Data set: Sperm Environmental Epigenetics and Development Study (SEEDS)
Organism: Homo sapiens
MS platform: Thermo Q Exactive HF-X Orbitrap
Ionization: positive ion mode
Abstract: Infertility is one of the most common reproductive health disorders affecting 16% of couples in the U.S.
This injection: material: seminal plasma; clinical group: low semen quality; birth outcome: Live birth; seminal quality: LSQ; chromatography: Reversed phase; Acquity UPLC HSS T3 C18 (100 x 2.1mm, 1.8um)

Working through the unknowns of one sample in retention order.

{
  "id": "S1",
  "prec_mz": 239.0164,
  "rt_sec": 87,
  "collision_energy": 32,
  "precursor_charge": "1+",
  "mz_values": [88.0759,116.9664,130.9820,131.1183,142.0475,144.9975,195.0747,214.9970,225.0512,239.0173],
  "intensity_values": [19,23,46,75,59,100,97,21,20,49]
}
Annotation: Unknown. The spectrum may be mixed.

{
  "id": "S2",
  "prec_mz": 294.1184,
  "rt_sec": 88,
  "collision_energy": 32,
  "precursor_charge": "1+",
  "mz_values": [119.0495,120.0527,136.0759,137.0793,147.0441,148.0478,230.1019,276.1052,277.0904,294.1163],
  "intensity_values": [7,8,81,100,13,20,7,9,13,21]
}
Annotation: Composition C11H20NO8+; not identified further. A better scan would help confirm this.

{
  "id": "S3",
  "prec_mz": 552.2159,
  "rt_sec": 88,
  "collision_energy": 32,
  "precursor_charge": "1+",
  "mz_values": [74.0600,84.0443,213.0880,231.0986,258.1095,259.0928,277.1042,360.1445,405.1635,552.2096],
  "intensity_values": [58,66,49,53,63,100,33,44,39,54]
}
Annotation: By mass alone: 84.0443 C4H6NO+, 74.0600 C3H8NO+. Possible markers: 84.0443 (glutamate or glutamine fragment). Candidate ion formulas, none certain: C29H34N3O6S+ (score 0.15, explains 89%).
